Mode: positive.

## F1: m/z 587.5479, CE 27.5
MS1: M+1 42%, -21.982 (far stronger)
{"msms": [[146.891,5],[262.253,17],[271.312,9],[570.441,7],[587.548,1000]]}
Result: The ion is C36H72N2NaO2+. This ion alone may not settle the call. RT 21.1 min.

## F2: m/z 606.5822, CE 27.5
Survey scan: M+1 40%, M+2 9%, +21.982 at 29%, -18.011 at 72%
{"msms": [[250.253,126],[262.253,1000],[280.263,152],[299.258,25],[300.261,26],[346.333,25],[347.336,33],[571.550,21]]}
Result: Tentatively the lipid Cer 39:2;O2 (C39H75NO3, [M+H]+). RT 21.1 min.
Peak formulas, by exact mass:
- 250.253 = C17H32N+
- 262.253 = C18H32N+
- 280.263 = C18H34NO+

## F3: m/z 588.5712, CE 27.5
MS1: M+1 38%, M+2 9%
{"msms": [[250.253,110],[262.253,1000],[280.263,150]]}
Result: Tentatively the lipid Cer 39:2;O2 (C39H75NO3, [M+H-H2O]+). RT 21.1 min.
Peak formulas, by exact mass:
- 250.253 = C17H32N+
- 262.253 = C18H32N+
- 280.263 = C18H34NO+

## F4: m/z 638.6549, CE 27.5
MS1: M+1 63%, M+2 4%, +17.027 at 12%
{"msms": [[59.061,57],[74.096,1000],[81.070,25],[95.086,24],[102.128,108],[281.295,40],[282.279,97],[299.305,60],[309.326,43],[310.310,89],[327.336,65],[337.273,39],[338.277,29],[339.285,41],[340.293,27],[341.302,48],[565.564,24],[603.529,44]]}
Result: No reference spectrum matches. No formula scored well. By mass alone: 102.128 C6H16N+, 74.096 C4H12N+, 59.061 C2H7N2+. RT 21.1 min.

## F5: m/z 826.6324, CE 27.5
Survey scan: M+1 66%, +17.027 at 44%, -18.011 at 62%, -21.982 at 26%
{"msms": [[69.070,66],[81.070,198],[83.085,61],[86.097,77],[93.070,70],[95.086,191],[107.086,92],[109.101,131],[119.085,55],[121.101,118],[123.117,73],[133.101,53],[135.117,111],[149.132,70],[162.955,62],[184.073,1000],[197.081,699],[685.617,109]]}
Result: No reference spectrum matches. No formula scored well. By mass alone: 149.132 C11H17+, 135.117 C10H15+, 133.101 C10H13+, 123.117 C9H15+, 121.101 C9H13+, 119.085 C9H11+, 109.101 C8H13+, 107.086 C8H11+, 95.086 C7H11+, 93.070 C7H9+, 86.097 C5H12N+, 83.085 C6H11+, 81.070 C6H9+, 69.070 C5H9+. RT 21.1 min.

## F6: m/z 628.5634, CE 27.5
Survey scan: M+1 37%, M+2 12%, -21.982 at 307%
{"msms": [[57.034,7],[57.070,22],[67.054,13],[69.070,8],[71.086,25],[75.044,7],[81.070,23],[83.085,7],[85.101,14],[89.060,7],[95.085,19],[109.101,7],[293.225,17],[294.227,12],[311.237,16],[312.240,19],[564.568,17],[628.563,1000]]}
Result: Tentatively the lipid Cer 39:2;O2 (C39H75NO3, [M+Na]+). This ion alone may not settle the call. RT 21.1 min.
Peak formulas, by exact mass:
- 57.034 = C3H5O+
- 57.070 = C4H9+
- 67.054 = C5H7+
- 69.070 = C5H9+
- 71.086 = C5H11+
- 75.044 = C3H7O2+
- 81.070 = C6H9+
- 83.085 = C6H11+
- 85.101 = C6H13+
- 95.085 = C7H11+
- 109.101 = C8H13+
- 628.563 = C39H75NNaO3+ (precursor)

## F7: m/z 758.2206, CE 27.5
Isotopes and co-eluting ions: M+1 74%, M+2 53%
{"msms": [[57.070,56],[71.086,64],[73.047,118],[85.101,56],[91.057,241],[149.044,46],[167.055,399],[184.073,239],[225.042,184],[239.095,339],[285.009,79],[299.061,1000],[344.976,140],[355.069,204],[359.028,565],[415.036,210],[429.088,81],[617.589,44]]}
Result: Reads as siloxane background ion. RT 21.1 min.

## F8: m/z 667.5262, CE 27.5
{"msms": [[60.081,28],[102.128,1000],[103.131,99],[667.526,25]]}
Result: The ion is C41H72NaO5+. This ion alone may not settle the call. Much of the strong signal is not assigned to this ion. The spectrum may be mixed. RT 21.2 min.

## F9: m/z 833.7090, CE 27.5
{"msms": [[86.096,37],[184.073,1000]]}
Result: Likely formula C47H97N2O7P ([M+H]+, ion C47H98N2O7P+). A better scan would help confirm this. The spectrum may be mixed. RT 21.2 min.

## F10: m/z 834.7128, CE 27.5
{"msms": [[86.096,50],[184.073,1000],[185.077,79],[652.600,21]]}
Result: Likely the lipid SM 42:0;O3 (C47H97N2O7P, [M+H]+). The selected precursor is its M+1 isotope peak. The spectrum may be mixed. RT 21.2 min.

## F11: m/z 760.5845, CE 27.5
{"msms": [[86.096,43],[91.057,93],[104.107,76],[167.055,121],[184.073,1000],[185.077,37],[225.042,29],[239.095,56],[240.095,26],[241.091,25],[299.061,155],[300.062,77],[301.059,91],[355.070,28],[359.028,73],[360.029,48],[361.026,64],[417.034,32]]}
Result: Likely formula C42H82NO8P ([M+H]+, ion C42H83NO8P+). Class: Glycerophospholipids. The spectrum may be mixed. RT 21.2 min.
Peak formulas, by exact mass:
- 86.096 = C5H12N+
- 104.107 = C5H14NO+

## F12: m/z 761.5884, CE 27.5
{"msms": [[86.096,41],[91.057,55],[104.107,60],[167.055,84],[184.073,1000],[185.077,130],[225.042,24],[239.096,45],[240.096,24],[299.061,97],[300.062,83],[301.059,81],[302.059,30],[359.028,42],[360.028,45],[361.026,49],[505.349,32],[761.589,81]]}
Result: Likely the lipid PC 34:1 (C42H82NO8P, [M+H]+). The selected precursor is its M+1 isotope peak. The spectrum may be mixed. RT 21.2 min.

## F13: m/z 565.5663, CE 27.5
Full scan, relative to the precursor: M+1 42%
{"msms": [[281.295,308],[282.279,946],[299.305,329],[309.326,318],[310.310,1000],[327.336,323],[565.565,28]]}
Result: Likely N-[2-(hexadecanoylamino)ethyl]octadecanamide, CCCCCCCCCCCCCCCCCC(=O)NCCNC(=O)CCCCCCCCCCCCCCC or a close isomer (C36H72N2O2, [M+H]+). RT 21.2 min.
Chance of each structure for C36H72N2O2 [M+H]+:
- N-[2-(hexadecanoylamino)ethyl]octadecanamide, CCCCCCCCCCCCCCCCCC(=O)NCCNC(=O)CCCCCCCCCCCCCCC, p=73%
- none of these, p=27%
Peak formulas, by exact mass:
- 281.295 = C18H37N2+
- 282.279 = C18H36NO+
- 299.305 = C18H39N2O+
- 309.326 = C20H41N2+
- 310.310 = C20H40NO+
- 327.336 = C20H43N2O+
- 565.565 = C36H73N2O2+ (precursor)

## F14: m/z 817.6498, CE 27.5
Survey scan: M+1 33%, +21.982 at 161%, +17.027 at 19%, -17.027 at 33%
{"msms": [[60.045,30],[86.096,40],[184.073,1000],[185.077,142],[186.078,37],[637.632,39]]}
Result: [M+H]+ of PC 38:1, C46H90NO8P. The selected precursor is its M+1 isotope peak. RT 21.2 min.

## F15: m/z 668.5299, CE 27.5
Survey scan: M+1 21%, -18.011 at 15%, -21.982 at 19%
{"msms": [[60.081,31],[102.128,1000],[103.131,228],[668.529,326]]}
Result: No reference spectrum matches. Ranked ion formulas (unconfirmed): C35H74NO10+ (68% of fragment height). By mass alone: 102.128 C6H16N+. RT 21.2 min.

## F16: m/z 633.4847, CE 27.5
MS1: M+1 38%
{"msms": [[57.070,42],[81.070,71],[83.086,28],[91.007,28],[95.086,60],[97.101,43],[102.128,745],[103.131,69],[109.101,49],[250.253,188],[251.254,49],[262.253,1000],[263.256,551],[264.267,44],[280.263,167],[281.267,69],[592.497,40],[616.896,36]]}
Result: The ion is C37H70KO5+. This ion alone may not settle the call. Much of the strong signal is not assigned to this ion. RT 21.3 min.

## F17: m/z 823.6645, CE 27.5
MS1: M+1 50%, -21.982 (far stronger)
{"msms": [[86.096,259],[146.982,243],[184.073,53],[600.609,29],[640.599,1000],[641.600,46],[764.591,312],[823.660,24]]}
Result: Likely formula C46H93N2O6P ([M+Na]+, ion C46H93N2NaO6P+). Class: Sphingolipids. RT 21.3 min.
Peak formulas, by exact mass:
- 86.096 = C5H12N+
- 146.982 = C2H5NaO4P+
- 764.591 = C43H84NNaO6P+ (C3H9N lost)
- 823.660 = C46H93N2NaO6P+ (precursor)

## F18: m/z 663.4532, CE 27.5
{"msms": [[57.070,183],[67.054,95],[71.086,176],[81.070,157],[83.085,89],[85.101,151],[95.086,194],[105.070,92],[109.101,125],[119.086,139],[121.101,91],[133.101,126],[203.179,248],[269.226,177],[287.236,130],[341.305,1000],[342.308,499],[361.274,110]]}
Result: Likely formula C42H63O4P ([M+H]+, ion C42H64O4P+). A better scan would help confirm this. The spectrum may be mixed. RT 21.3 min.
Chance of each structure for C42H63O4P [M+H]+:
- Tris(2,4-di-tert-butylphenyl)phosphate, CC(C)(C)c1ccc(OP(=O)(Oc2ccc(C(C)(C)C)cc2C(C)(C)C)Oc2ccc(C(C)(C)C)cc2C(C)(C)C)c(C(C)(C)C)c1, p=30%
- tris(3,5-ditert-butylphenyl) phosphate, CC(C)(C)c1cc(OP(=O)(Oc2cc(C(C)(C)C)cc(C(C)(C)C)c2)Oc2cc(C(C)(C)C)cc(C(C)(C)C)c2)cc(C(C)(C)C)c1, p=9%
- tris(2,5-ditert-butylphenyl) phosphate, CC(C)(C)c1ccc(C(C)(C)C)c(OP(=O)(Oc2cc(C(C)(C)C)ccc2C(C)(C)C)Oc2cc(C(C)(C)C)ccc2C(C)(C)C)c1, p=4%
- tris(3,4-ditert-butylphenyl) phosphate, CC(C)(C)c1ccc(OP(=O)(Oc2ccc(C(C)(C)C)c(C(C)(C)C)c2)Oc2ccc(C(C)(C)C)c(C(C)(C)C)c2)cc1C(C)(C)C, p=4%
- none of these, p=53%
Peak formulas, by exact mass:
- 57.070 = C4H9+
- 67.054 = C5H7+
- 71.086 = C5H11+
- 81.070 = C6H9+
- 83.085 = C6H11+
- 85.101 = C6H13+
- 95.086 = C7H11+
- 105.070 = C8H9+
- 109.101 = C8H13+
- 119.086 = C9H11+
- 121.101 = C9H13+
- 133.101 = C10H13+
- 203.179 = C15H23+
- 269.226 = C20H29+
- 287.236 = C20H31O+

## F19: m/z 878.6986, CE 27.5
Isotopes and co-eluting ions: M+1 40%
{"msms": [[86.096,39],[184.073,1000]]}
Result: Likely the lipid PC O-44:5 (C52H96NO7P, [M+H]+). RT 21.3 min.

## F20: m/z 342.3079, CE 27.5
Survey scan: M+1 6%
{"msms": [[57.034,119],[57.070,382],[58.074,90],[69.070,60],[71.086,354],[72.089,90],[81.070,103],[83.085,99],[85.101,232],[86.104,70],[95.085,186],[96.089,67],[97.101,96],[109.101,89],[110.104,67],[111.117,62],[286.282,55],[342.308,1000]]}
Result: Likely the lipid MG 18:0 (C21H42O4, [M+H-H2O]+). The selected precursor is its M+1 isotope peak. RT 21.3 min.

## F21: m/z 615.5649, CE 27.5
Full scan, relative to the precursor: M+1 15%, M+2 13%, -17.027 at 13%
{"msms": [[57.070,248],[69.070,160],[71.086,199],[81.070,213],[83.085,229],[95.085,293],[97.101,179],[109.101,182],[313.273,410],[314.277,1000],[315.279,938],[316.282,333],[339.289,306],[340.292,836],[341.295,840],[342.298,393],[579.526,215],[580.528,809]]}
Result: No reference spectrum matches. No formula scored well. Precursor loses H2O + NH3 to 580.528. By mass alone: 109.101 C8H13+, 97.101 C7H13+, 95.085 C7H11+, 83.085 C6H11+, 81.070 C6H9+, 71.086 C5H11+, 69.070 C5H9+, 57.070 C4H9+. RT 21.3 min.

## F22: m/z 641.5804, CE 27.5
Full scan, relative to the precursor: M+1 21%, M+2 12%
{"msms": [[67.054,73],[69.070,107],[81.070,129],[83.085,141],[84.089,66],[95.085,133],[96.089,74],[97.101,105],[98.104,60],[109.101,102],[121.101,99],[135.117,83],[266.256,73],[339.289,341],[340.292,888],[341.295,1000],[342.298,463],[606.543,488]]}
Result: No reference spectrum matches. No formula scored well. Precursor loses H2O + NH3 to 606.543. By mass alone: 135.117 C10H15+, 121.101 C9H13+, 109.101 C8H13+, 97.101 C7H13+, 95.085 C7H11+, 83.085 C6H11+, 81.070 C6H9+, 69.070 C5H9+, 67.054 C5H7+. RT 21.3 min.

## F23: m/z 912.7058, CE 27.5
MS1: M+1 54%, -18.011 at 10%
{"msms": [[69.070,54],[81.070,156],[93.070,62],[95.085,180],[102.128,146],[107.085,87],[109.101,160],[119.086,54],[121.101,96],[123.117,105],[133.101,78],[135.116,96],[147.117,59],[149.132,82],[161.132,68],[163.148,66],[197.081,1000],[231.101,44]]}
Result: Likely formula C59H90O6 ([M+NH4]+, ion C59H94NO6+). RT 21.4 min.
Peak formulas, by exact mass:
- 69.070 = C5H9+
- 81.070 = C6H9+
- 93.070 = C7H9+
- 95.085 = C7H11+
- 107.085 = C8H11+
- 109.101 = C8H13+
- 119.086 = C9H11+
- 121.101 = C9H13+
- 123.117 = C9H15+
- 133.101 = C10H13+
- 135.116 = C10H15+
- 147.117 = C11H15+
- 149.132 = C11H17+
- 161.132 = C12H17+
- 163.148 = C12H19+
- 197.081 = C10H13O4+
- 231.101 = C14H15O3+

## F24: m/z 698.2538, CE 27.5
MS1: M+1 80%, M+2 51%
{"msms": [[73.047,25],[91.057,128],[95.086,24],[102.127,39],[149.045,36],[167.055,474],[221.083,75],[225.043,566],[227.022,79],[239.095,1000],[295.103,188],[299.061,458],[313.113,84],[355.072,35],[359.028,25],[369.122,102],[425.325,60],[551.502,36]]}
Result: Reads as siloxane background ion. RT 21.4 min.

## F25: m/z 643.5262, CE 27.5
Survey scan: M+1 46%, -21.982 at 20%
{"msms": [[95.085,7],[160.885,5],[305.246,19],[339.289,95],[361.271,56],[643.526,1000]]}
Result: Likely formula C39H72O5 ([M+Na]+, ion C39H72NaO5+). RT 21.4 min.
Peak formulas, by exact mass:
- 95.085 = C7H11+
- 339.289 = C21H39O3+
- 361.271 = C21H38NaO3+
- 643.526 = C39H72NaO5+ (precursor)

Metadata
Instrument: Thermo Q Exactive Orbitrap
Run type: pooled QC
Method: positive mode
Run details: chromatography: Reversed phase; Imtakt Cadenza CD-C18 (150 x 2.1mm, 3um); genotype: WT; sample source: Heart
Data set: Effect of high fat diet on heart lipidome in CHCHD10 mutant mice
